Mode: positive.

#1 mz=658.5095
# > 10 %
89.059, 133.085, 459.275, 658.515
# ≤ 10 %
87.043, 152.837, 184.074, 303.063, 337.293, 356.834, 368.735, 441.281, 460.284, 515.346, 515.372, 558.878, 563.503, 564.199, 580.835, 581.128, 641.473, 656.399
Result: No confident formula. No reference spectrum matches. RT = 587 s

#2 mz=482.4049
# > 10 %
89.057, 133.086, 177.113, 283.172 [C12H27O7+], 465.379 [C25H53O7+ (loss of NH3)], 482.406 [C25H56NO7+ precursor]
# ≤ 10 %
134.090, 191.054, 212.962, 224.090, 246.055, 249.091, 265.158, 283.268, 284.163, 374.783, 374.931, 397.076, 426.221, 463.212, 466.377, 480.292
Result: C25H56NO7+; most likely C25H52O7 as [M+NH4]+. No structure assigned. A better scan would help confirm this. Confidence 0.88. RT = 592 s.
Ranked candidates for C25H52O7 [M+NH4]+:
CCCCCCCCCCCCCOCCOCCOCCOCCOCCOCCO 20%
CCCCCCCCCCCC(C)OCCOCCOCCOCCOCCOCCO (in silico) 9%
something else 71%

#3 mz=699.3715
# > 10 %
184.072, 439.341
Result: Ranked ion formulas (unconfirmed): C38H50F3N4O5+ 0.42. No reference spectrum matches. RT = 601 s

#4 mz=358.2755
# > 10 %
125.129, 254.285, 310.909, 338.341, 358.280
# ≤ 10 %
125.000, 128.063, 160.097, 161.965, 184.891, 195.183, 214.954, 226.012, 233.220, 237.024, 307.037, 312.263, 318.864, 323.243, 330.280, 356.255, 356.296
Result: Losses from the precursor: CO to 330.280. No confident formula. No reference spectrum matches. RT = 610 s

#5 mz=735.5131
# > 10 %
184.074, 325.270 [C20H37O3+], 563.504 [C36H67O4+], 564.502, 565.507, 732.556, 735.519 [C39H76O10P+ precursor]
# ≤ 10 %
80.060, 119.067, 135.120, 185.077, 239.236 [C16H31O+], 282.798, 315.081, 435.706, 511.011, 565.847, 587.283, 599.496, 610.946, 733.026
Result: C39H76O10P+; most likely C39H75O10P as [M+H]+. No structure assigned. Class: Glycerophospholipids. Confidence 0.85. RT = 611 s

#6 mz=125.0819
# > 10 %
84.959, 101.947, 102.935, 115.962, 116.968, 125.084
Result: Likely inorganic or metal-containing ion. Confidence 0.80. RT = 616 s

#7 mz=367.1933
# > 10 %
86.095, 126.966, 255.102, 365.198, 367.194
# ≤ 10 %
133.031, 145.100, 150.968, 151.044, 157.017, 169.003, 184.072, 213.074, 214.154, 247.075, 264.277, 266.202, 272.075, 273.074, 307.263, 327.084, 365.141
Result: No confident formula. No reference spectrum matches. RT = 618 s

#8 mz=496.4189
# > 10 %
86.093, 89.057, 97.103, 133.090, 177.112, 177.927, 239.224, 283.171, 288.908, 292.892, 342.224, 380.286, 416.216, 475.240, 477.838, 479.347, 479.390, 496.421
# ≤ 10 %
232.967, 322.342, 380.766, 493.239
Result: C26H58NO7+; most likely C26H54O7 as [M+NH4]+. No structure assigned. Some main peaks are unassigned, so the spectrum may be mixed. RT = 621 s

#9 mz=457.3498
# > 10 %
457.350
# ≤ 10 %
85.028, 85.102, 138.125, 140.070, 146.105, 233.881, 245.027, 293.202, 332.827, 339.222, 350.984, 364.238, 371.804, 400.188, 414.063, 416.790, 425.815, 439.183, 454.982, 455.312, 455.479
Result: No confident formula. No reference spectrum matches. RT = 622 s

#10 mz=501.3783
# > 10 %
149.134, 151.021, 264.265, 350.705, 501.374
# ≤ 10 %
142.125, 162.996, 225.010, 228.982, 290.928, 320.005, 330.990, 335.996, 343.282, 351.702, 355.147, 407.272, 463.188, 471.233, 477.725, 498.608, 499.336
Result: Tentative composition C26H54NaO7+. This ion alone may not settle the call. RT = 622 s

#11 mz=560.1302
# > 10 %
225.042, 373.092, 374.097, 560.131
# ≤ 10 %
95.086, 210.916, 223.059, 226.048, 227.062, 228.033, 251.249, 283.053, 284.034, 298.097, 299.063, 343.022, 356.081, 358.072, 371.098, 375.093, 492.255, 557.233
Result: No confident formula. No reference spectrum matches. RT = 659 s

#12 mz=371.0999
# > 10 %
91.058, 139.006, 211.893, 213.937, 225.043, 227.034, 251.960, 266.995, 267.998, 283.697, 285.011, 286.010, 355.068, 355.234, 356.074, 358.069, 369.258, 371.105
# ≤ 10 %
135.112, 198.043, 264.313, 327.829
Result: Losses from the precursor: C6H10O4 to 225.043. No confident formula. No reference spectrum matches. RT = 660 s

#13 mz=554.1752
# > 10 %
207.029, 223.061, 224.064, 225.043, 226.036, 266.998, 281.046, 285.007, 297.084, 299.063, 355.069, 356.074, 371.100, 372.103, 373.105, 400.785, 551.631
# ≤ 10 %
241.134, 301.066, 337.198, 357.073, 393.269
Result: Likely siloxane background ion. Confidence 0.95. RT = 661 s

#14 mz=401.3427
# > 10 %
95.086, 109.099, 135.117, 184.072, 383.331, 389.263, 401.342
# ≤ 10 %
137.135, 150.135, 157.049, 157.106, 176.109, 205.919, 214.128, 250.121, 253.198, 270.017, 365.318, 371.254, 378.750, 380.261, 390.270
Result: Losses from the precursor: H2O to 383.331. No confident formula. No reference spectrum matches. RT = 672 s

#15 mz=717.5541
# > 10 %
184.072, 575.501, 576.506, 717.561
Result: Ranked ion formulas (unconfirmed): C39H78N2O7P+ 0.22. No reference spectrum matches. RT = 703 s

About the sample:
Organism or sample type: Mus musculus
Mass spectrometer: maXis
Health: autism spectrum disorder model
Study: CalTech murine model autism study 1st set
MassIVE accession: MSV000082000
